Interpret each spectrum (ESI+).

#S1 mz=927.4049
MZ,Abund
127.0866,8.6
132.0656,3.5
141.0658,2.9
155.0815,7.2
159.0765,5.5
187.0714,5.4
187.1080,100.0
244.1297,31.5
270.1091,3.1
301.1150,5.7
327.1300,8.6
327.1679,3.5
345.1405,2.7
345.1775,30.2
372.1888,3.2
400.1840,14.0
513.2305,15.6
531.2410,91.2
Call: Small ions: 159.0765 C6H11N2O3+, 155.0815 C7H11N2O2+, 127.0866 C6H11N2O+. Eluted at 1.4 min.

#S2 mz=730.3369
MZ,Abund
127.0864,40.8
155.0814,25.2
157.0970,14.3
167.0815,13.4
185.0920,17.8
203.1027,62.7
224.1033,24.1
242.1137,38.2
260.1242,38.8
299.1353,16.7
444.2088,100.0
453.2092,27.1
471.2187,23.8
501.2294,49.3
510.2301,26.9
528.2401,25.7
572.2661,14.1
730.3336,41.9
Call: Small ions: 167.0815 C8H11N2O2+, 157.0970 C7H13N2O2+, 155.0814 C7H11N2O2+, 127.0864 C6H11N2O+. Formula candidates: C28H52N5O17+ (score 0.22, explains 100%). Eluted at 1.5 min.

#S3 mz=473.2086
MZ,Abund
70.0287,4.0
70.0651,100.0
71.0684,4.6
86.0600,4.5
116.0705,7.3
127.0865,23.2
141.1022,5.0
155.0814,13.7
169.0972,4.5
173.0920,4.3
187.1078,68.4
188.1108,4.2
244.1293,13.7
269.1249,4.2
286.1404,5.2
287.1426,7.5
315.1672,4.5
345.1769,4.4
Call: Small ions: 155.0814 C7H11N2O2+, 141.1022 C7H13N2O+, 127.0865 C6H11N2O+, 116.0705 C5H10NO2+, 70.0651 C4H8N+. Possible markers: 70.0651 (proline immonium). Eluted at 1.4 min.

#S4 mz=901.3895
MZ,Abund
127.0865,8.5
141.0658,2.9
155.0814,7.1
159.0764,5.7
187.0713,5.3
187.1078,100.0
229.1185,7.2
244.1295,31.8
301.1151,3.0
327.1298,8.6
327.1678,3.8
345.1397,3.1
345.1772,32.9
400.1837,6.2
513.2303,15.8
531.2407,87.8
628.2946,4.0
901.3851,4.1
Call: Small ions: 159.0764 C6H11N2O3+, 155.0814 C7H11N2O2+, 127.0865 C6H11N2O+. Eluted at 1.4 min.

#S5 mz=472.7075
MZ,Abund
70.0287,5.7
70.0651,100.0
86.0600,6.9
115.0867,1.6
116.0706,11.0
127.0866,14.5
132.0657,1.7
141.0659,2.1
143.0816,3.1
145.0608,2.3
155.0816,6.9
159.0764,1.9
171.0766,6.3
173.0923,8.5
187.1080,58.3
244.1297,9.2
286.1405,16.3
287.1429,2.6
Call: Small ions: 173.0923 C7H13N2O3+, 171.0766 C7H11N2O3+, 155.0816 C7H11N2O2+, 127.0866 C6H11N2O+, 116.0706 C5H10NO2+, 86.0600 C4H8NO+, 70.0651 C4H8N+, 70.0287 C3H4NO+. Possible markers: 70.0651 (proline immonium). Eluted at 1.4 min.

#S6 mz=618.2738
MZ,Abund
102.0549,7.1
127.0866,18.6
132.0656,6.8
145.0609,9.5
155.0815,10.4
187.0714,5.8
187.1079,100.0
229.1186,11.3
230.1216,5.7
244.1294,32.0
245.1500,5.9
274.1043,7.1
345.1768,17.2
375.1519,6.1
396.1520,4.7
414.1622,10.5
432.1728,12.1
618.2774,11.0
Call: Best ion formula, uncertain: C24H40N7O12+. Eluted at 1.5 min.
Annotated peaks: 102.0549 C4H8NO2+ | 127.0866 C6H11N2O+ | 132.0656 C5H10NO3+ | 145.0609 C5H9N2O3+ | 155.0815 C7H11N2O2+ | 187.0714 C7H11N2O4+ | 187.1079 C8H15N2O3+ | 229.1186 C10H17N2O4+ | 244.1294 C10H18N3O4+ | 375.1519 C14H23N4O8+ | 396.1520 C16H22N5O7+ | 432.1728 C16H26N5O9+ loss of C8H14N2O3 | 618.2774 precursor

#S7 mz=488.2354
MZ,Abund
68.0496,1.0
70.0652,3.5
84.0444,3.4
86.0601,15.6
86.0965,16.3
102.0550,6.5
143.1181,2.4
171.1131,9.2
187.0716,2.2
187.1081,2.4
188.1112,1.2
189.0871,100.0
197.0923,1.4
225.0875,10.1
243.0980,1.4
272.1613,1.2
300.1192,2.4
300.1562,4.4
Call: Small ions: 171.1131 C8H15N2O2+, 102.0550 C4H8NO2+, 86.0965 C5H12N+, 86.0601 C4H8NO+. Possible markers: 86.0965 (leucine or isoleucine immonium). Formula candidates: C20H34N5O9+ (score 0.32, explains 98%). Eluted at 1.5 min.

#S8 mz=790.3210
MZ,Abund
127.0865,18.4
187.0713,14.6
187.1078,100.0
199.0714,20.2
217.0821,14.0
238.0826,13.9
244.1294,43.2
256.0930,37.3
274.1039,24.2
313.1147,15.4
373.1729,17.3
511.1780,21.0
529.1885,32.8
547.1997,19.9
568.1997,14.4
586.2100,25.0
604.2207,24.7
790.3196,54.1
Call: Small ions: 127.0865 C6H11N2O+. Eluted at 1.4 min.

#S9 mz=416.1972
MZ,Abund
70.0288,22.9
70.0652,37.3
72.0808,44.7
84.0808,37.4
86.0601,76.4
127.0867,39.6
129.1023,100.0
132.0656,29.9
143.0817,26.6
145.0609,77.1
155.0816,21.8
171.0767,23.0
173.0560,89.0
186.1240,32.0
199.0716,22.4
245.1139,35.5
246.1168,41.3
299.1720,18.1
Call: Small ions: 173.0560 C6H9N2O4+, 171.0767 C7H11N2O3+, 155.0816 C7H11N2O2+, 145.0609 C5H9N2O3+, 143.0817 C6H11N2O2+, 132.0656 C5H10NO3+, 129.1023 C6H13N2O+, 127.0867 C6H11N2O+, 86.0601 C4H8NO+, 84.0808 C5H10N+, 72.0808 C4H10N+, 70.0652 C4H8N+, 70.0288 C3H4NO+. Possible markers: 84.0808 (lysine or pipecolate immonium), 70.0652 (proline immonium). Formula candidates: C17H30N5O5S+ (score 0.29, explains 100%). Eluted at 1.5 min.

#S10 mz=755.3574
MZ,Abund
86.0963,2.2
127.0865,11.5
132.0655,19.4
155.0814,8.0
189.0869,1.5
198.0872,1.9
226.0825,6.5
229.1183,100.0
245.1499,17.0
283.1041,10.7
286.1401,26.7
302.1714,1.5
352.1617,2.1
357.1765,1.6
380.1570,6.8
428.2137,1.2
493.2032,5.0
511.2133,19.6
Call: Small ions: 155.0814 C7H11N2O2+, 132.0655 C5H10NO3+, 127.0865 C6H11N2O+. Formula candidates: C31H55N4O17+ (score 0.41, explains 100%). Eluted at 1.5 min.

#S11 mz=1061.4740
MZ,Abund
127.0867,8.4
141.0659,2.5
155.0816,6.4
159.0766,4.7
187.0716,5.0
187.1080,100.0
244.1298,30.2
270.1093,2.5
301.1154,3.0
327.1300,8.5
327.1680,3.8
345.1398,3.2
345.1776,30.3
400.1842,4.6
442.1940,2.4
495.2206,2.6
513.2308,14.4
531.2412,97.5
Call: C42H69N12O20+; most likely C21H34N6O10 as [2M+H]+. No structure assigned. This ion alone may not settle the call. Eluted at 1.4 min.
Annotated peaks: 127.0867 C6H11N2O+ | 155.0816 C7H11N2O2+ | 159.0766 C6H11N2O3+ | 187.0716 C7H11N2O4+ | 187.1080 C8H15N2O3+

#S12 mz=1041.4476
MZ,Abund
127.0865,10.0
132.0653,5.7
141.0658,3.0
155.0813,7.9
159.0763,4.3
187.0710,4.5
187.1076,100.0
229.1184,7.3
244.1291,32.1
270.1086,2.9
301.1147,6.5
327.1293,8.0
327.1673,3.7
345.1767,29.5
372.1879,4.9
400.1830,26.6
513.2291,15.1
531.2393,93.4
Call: Small ions: 155.0813 C7H11N2O2+, 132.0653 C5H10NO3+, 127.0865 C6H11N2O+. Eluted at 1.5 min.

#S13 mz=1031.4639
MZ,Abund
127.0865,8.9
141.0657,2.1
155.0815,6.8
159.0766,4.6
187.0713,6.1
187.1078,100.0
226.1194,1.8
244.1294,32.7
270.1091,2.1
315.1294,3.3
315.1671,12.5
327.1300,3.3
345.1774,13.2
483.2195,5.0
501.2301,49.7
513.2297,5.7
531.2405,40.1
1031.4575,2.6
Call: Small ions: 155.0815 C7H11N2O2+, 127.0865 C6H11N2O+. Eluted at 1.4 min.

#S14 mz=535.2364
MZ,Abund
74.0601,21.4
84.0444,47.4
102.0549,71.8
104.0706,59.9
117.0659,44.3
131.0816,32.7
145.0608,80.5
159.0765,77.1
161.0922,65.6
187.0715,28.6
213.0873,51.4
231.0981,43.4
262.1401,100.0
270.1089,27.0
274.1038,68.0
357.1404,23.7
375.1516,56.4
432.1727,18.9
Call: Small ions: 161.0922 C6H13N2O3+, 159.0765 C6H11N2O3+, 145.0608 C5H9N2O3+, 131.0816 C5H11N2O2+, 117.0659 C4H9N2O2+, 104.0706 C4H10NO2+, 102.0549 C4H8NO2+, 84.0444 C4H6NO+, 74.0601 C3H8NO+. Possible markers: 84.0444 (glutamate or glutamine fragment). Formula candidates: C19H39N2O15+ (score 0.14, explains 100%); C20H35N6O11+ (score 0.12, explains 100%). Eluted at 1.5 min.

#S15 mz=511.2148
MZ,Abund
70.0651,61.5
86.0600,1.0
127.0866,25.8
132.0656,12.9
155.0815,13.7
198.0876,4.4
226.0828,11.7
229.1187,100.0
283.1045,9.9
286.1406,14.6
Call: Best ion formula, uncertain: C21H31N6O9+. Eluted at 1.4 min.
Annotated peaks: 70.0651 C4H8N+ | 127.0866 C6H11N2O+ | 132.0656 C5H10NO3+ | 155.0815 C7H11N2O2+ | 198.0876 C8H12N3O3+ | 226.0828 C9H12N3O4+ | 229.1187 C10H17N2O4+ | 283.1045 C11H15N4O5+ | 286.1406 C12H20N3O5+

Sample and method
Source: Burkholderia
Acquired on: Orbitrap ID-X
Preparation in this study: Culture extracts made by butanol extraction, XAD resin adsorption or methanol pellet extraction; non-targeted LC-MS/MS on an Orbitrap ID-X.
Extract: methanol pellet extraction
Medium: 2S4G
Method: Orbitrap ID-X LC-MS/MS
Data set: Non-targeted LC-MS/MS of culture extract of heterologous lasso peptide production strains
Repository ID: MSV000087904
